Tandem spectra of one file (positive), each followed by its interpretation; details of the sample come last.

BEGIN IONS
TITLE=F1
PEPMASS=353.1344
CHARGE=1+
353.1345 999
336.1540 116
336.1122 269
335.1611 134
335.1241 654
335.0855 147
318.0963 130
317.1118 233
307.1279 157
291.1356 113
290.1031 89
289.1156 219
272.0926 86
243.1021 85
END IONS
Neutral losses: H2O to 335.1241, H2O + NH3 to 318.0963, CH2O2 to 307.1279. Fragments: 335.1241 C16H19N2O6+, 290.1031 C15H16NO5+, 272.0926 C15H14NO4+, 243.1021 C15H15O3+. Ion formula probably C16H21N2O7+. (p = 0.60). RT 1.7 min.

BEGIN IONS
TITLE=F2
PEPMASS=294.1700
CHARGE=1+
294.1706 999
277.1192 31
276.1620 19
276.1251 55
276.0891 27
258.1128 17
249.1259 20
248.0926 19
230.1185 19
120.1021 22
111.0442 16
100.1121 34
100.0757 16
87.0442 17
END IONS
Assigned ions: 120.1021 C5H14NO2+, 100.1121 C6H14N+. Ion formula probably C16H24NO4+. (p = 0.78). RT 1.2 min.

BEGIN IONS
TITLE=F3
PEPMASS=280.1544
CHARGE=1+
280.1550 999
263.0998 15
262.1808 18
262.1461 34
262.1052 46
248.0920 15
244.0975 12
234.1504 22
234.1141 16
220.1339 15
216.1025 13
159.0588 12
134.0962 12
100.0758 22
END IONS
Neutral losses: C2H4O2 to 220.1339, C6H10O4 to 134.0962. Assigned ions: 220.1339 C13H18NO2+, 216.1025 C13H14NO2+, 134.0962 C9H12N+, 100.0758 C5H10NO+. Ion formula probably C15H22NO4+. (p = 0.83). RT 1.6 min.

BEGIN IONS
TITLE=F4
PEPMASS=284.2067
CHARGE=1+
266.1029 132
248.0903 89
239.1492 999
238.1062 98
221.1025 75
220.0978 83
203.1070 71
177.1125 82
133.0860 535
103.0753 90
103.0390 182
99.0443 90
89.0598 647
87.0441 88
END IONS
Neutral losses: C2H7N to 239.1492. Assigned ions: 239.1492 C10H23O6+, 133.0860 C6H13O3+, 103.0753 C5H11O2+, 103.0390 C4H7O3+, 99.0443 C5H7O2+, 89.0598 C4H9O2+. Likely formula C12H26O6 ([M+NH4]+, ion C12H30NO6+). (p = 0.89). RT 1.5 min.
Ranked candidates for C12H26O6 [M+NH4]+: 3,6,9,12,15-Pentaoxaheptadecan-1-ol, CCOCCOCCOCCOCCOCCO: 0.41; none of these: 0.59

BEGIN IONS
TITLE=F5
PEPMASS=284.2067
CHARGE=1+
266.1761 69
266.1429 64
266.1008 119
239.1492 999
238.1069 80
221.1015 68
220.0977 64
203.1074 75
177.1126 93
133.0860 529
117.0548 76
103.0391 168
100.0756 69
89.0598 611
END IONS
Neutral losses: C2H7N to 239.1492. Fragments: 239.1492 C10H23O6+, 133.0860 C6H13O3+, 117.0548 C5H9O3+, 103.0391 C4H7O3+, 89.0598 C4H9O2+. Likely formula C12H26O6 ([M+NH4]+, ion C12H30NO6+). Class: Organooxygen compounds. (p = 0.90). RT 1.3 min.
Ranked candidates for C12H26O6 [M+NH4]+: 3,6,9,12,15-Pentaoxaheptadecan-1-ol, CCOCCOCCOCCOCCOCCO: 0.41; none of these: 0.59

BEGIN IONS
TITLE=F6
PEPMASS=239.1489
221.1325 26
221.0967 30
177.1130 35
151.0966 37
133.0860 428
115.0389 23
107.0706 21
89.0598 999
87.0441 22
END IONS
Main product ions: 133.0860 C6H13O3+, 89.0598 C4H9O2+. [M+H]+ of C10H22O6, probably pentaethylene glycol, OCCOCCOCCOCCOCCO. (p = 0.85). RT 1.3 min.
Ranked candidates for C10H22O6 [M+H]+: pentaethylene glycol, OCCOCCOCCOCCOCCO: 0.85; none of these: 0.15

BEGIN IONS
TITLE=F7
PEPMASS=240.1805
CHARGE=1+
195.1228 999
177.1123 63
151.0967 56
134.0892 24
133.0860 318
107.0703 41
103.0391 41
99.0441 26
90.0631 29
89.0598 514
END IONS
Neutral losses: C2H7N to 195.1228. [M+NH4]+ of C10H22O5, probably 3,6,9,12-Tetraoxatetradecan-1-ol, CCOCCOCCOCCOCCO. Class: Organooxygen compounds. (p = 0.73). RT 1.5 min.
Ranked candidates for C10H22O5 [M+NH4]+: 3,6,9,12-Tetraoxatetradecan-1-ol, CCOCCOCCOCCOCCO: 0.73; none of these: 0.27

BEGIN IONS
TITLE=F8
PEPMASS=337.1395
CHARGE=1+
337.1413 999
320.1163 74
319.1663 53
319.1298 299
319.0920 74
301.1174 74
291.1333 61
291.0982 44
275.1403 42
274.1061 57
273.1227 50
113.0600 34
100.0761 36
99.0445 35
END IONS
Neutral losses: H2O to 319.1298, 2 H2O to 301.1174, CH2O2 to 291.1333, CH2O2 + H2O to 273.1227. The ion is C16H21N2O6+. This scan alone may not settle the call. (p = 0.96). RT 1.4 min.

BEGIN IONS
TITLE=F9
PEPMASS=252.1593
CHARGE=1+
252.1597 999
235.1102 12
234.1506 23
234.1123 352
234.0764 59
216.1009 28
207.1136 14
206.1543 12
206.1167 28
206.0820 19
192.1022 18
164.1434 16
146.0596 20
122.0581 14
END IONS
Fragment formulas: 206.1167 C12H16NO2+, 192.1022 C11H14NO2+, 164.1434 C11H18N+. Ion formula probably C14H22NO3+. RT 1.6 min.

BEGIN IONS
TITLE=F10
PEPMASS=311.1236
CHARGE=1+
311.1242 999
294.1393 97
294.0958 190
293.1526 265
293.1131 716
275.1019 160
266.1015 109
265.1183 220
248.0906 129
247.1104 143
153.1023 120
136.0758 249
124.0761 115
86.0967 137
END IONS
Neutral losses: H2O to 293.1131, 2 H2O to 275.1019, CH3NO to 266.1015, CH2O2 to 265.1183. Fragment formulas: 293.1131 C14H17N2O5+, 265.1183 C13H17N2O4+, 136.0758 C8H10NO+. Likely formula C14H18N2O6 ([M+H]+, ion C14H19N2O6+). (p = 0.73). RT 1.7 min.

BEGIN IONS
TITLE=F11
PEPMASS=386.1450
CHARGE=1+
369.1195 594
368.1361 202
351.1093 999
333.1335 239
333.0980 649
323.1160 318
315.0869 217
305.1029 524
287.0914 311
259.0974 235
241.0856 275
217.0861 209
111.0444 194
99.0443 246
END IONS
Neutral losses: NH3 to 369.1195, H2O + NH3 to 351.1093. Likely formula C17H20O9 ([M+NH4]+, ion C17H24NO9+). (p = 0.97). RT 1.8 min.

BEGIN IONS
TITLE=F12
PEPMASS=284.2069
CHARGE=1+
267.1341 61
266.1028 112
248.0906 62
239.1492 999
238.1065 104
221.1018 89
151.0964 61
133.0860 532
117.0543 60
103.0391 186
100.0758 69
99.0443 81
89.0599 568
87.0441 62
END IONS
Neutral losses: C2H7N to 239.1492. Assigned ions: 239.1492 C10H23O6+, 133.0860 C6H13O3+, 89.0599 C4H9O2+. Likely formula C12H26O6 ([M+NH4]+, ion C12H30NO6+). Class: Organooxygen compounds. (p = 0.90). RT 1.6 min.
Ranked candidates for C12H26O6 [M+NH4]+: 3,6,9,12,15-Pentaoxaheptadecan-1-ol, CCOCCOCCOCCOCCOCCO: 0.41; none of these: 0.59

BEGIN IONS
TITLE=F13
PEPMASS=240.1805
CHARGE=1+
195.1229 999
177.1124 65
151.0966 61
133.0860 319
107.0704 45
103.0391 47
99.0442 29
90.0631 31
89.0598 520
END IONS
Neutral losses: C2H7N to 195.1229. Fragments: 195.1229 C8H19O5+, 177.1124 C8H17O4+, 89.0598 C4H9O2+. [M+NH4]+ of C10H22O5, probably 3,6,9,12-Tetraoxatetradecan-1-ol, CCOCCOCCOCCOCCO. (p = 0.73). RT 1.6 min.
Ranked candidates for C10H22O5 [M+NH4]+: 3,6,9,12-Tetraoxatetradecan-1-ol, CCOCCOCCOCCOCCO: 0.73; none of these: 0.27

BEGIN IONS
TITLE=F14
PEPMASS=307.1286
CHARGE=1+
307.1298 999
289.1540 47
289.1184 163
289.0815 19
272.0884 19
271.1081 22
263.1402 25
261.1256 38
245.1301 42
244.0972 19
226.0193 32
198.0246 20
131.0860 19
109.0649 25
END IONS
Neutral losses: H2O to 289.1184, 2 H2O to 271.1081. Main product ions: 289.1184 C15H17N2O4+, 271.1081 C15H15N2O3+, 244.0972 C14H14NO3+, 131.0860 C10H11+, 109.0649 C7H9O+. Ion formula probably C15H19N2O5+. (p = 0.68). RT 1.6 min.

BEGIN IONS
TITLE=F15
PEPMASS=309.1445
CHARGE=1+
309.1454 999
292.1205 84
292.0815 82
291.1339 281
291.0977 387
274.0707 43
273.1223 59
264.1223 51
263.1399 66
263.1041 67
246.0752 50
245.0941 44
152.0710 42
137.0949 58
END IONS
Neutral losses: H2O to 291.1339, 2 H2O to 273.1223, CH3NO to 264.1223, CH2O2 to 263.1399. The ion is C15H21N2O5+. RT 1.7 min.

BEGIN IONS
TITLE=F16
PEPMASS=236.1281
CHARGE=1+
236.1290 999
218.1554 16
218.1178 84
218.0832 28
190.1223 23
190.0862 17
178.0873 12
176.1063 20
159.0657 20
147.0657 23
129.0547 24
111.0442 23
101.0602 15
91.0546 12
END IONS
Neutral losses: H2O to 218.1178, CH2O2 to 190.1223, C2H6O to 190.0862, C2H4O2 to 176.1063. Likely formula C13H17NO3 ([M+H]+, ion C13H18NO3+). (p = 0.85). RT 1.3 min.

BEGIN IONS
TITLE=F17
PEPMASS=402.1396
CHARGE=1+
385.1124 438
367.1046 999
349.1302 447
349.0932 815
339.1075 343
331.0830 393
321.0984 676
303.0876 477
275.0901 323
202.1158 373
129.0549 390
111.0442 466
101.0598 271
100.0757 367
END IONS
Neutral losses: NH3 to 385.1124. Main product ions: 385.1124 C17H21O10+, 339.1075 C16H19O8+, 129.0549 C6H9O3+, 111.0442 C6H7O2+, 101.0598 C5H9O2+. The ion is C17H24NO10+. RT 1.4 min.

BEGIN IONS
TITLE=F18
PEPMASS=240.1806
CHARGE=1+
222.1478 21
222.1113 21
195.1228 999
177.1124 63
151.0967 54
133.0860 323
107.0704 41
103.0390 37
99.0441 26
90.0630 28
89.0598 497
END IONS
Neutral losses: C2H7N to 195.1228. Main product ions: 195.1228 C8H19O5+, 177.1124 C8H17O4+, 151.0967 C6H15O4+, 89.0598 C4H9O2+. [M+NH4]+ of C10H22O5, probably 3,6,9,12-Tetraoxatetradecan-1-ol, CCOCCOCCOCCOCCO. (p = 0.73). RT 1.4 min.
Ranked candidates for C10H22O5 [M+NH4]+: 3,6,9,12-Tetraoxatetradecan-1-ol, CCOCCOCCOCCOCCO: 0.73; none of these: 0.27

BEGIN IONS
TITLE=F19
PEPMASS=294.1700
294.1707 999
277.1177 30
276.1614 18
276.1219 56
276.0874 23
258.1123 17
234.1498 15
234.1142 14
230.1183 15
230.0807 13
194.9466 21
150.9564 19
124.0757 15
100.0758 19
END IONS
Neutral losses: C2H4O2 to 234.1498. Peaks explained: 234.1498 C14H20NO2+, 230.1183 C14H16NO2+, 124.0757 C7H10NO+, 100.0758 C5H10NO+. Ion formula probably C16H24NO4+. RT 1.4 min.

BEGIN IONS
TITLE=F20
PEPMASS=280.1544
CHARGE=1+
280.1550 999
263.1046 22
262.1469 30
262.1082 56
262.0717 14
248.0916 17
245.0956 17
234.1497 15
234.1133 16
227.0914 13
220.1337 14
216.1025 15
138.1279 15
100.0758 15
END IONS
Neutral losses: CH2O2 to 234.1497, C2H6O to 234.1133, C2H4O2 to 220.1337. The ion is C15H22NO4+. This scan alone may not settle the call. (p = 0.97). RT 1.3 min.

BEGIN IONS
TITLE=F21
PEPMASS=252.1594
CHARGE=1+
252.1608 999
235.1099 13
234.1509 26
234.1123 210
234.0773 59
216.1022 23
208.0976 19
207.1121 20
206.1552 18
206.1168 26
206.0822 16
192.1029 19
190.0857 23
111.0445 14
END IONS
Neutral losses: C2H6O to 206.1168. Peaks explained: 208.0976 C11H14NO3+, 206.1168 C12H16NO2+, 192.1029 C11H14NO2+, 190.0857 C11H12NO2+. Ion formula probably C14H22NO3+. RT 1.5 min.

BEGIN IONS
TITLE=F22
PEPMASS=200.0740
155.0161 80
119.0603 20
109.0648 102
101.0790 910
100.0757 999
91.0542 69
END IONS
Fragments: 155.0161 C7H7O2S+, 109.0648 C7H9O+, 100.0757 C5H10NO+, 91.0542 C7H7+. Ion formula probably C9H14NO2S+. (p = 0.69). RT 1.4 min.

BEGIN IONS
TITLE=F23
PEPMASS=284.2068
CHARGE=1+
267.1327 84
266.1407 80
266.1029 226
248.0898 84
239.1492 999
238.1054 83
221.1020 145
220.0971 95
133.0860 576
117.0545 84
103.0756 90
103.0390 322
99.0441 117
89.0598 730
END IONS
Neutral losses: C2H7N to 239.1492. Assigned ions: 239.1492 C10H23O6+, 133.0860 C6H13O3+, 103.0756 C5H11O2+, 103.0390 C4H7O3+, 99.0441 C5H7O2+, 89.0598 C4H9O2+. Likely formula C12H26O6 ([M+NH4]+, ion C12H30NO6+). (p = 0.89). RT 1.7 min.

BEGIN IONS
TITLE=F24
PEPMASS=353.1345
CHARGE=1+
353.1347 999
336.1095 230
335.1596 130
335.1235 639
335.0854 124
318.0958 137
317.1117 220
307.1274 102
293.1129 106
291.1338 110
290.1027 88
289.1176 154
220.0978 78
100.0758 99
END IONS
Neutral losses: H2O to 335.1235, C2H4O2 to 293.1129, CH2O2 + H2O to 289.1176. Fragment formulas: 335.1235 C16H19N2O6+, 289.1176 C15H17N2O4+. Ion formula probably C16H21N2O7+. (p = 0.60). RT 1.4 min.

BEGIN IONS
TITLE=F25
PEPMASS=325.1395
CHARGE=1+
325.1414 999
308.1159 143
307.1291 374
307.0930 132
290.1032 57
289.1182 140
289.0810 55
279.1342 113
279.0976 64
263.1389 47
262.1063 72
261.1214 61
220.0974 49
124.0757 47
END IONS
Neutral losses: H2O to 307.1291, 2 H2O to 289.1182, CH2O2 to 279.1342, C2H6O to 279.0976. Peaks explained: 307.1291 C15H19N2O5+, 290.1032 C15H16NO5+, 289.1182 C15H17N2O4+, 279.1342 C14H19N2O4+, 279.0976 C13H15N2O5+, 220.0974 C12H14NO3+. Likely formula C15H20N2O6 ([M+H]+, ion C15H21N2O6+). (p = 0.74). RT 1.3 min.

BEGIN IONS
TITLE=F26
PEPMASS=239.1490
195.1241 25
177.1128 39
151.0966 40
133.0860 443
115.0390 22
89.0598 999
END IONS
Peaks explained: 151.0966 C6H15O4+, 133.0860 C6H13O3+, 89.0598 C4H9O2+. [M+H]+ of C10H22O6, probably pentaethylene glycol, OCCOCCOCCOCCOCCO. Class: Organooxygen compounds. (p = 0.90). RT 1.4 min.
Ranked candidates for C10H22O6 [M+H]+: pentaethylene glycol, OCCOCCOCCOCCOCCO: 0.90; none of these: 0.10

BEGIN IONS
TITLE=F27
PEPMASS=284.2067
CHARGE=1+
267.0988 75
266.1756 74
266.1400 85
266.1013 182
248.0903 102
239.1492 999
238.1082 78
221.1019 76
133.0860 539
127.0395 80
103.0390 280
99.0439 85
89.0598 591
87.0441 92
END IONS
Neutral losses: C2H7N to 239.1492. Peaks explained: 239.1492 C10H23O6+, 89.0598 C4H9O2+. Likely formula C12H26O6 ([M+NH4]+, ion C12H30NO6+). (p = 0.88). RT 1.2 min.

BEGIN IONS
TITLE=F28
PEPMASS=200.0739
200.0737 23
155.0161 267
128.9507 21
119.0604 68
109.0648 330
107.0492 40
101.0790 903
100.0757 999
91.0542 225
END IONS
Neutral losses: C2H7N to 155.0161. Main product ions: 155.0161 C7H7O2S+, 109.0648 C7H9O+, 100.0757 C5H10NO+, 91.0542 C7H7+. Ion formula probably C9H14NO2S+. Class: Benzene and substituted derivatives. (p = 0.69). RT 1.2 min.

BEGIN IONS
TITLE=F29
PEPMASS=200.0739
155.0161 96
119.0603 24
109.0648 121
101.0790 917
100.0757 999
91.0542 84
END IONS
Fragment formulas: 155.0161 C7H7O2S+, 109.0648 C7H9O+, 100.0757 C5H10NO+, 91.0542 C7H7+. Ion formula probably C9H14NO2S+. (p = 0.69). RT 1.3 min.

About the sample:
Source given for the study: environmental samples
Instrument: Q Exactive
Study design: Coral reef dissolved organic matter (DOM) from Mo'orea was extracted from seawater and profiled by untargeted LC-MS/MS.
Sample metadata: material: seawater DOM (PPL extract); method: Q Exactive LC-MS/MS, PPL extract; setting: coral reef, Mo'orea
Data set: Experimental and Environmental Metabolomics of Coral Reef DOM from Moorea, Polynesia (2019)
